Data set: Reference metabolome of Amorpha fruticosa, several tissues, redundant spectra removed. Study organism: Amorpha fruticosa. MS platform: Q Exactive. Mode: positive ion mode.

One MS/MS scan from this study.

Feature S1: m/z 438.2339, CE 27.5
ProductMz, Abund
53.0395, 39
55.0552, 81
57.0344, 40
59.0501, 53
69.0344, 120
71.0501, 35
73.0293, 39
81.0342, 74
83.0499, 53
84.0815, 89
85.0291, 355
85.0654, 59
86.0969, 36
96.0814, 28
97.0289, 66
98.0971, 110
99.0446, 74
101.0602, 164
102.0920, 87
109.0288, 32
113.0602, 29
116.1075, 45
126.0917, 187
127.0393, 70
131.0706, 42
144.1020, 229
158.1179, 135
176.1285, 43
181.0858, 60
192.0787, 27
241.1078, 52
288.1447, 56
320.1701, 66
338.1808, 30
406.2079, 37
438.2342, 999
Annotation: Losses from the precursor: CH4O to 406.2079. Low-mass fragments fit 158.1179 C8H16NO2+, 144.1020 C7H14NO2+, 131.0706 C6H11O3+, 127.0393 C6H7O3+, 126.0917 C7H12NO+, 116.1075 C6H14NO+, 113.0602 C6H9O2+, 109.0288 C6H5O2+, 101.0602 C5H9O2+, 99.0446 C5H7O2+, 97.0289 C5H5O2+, 86.0969 C5H12N+, 85.0654 C5H9O+.
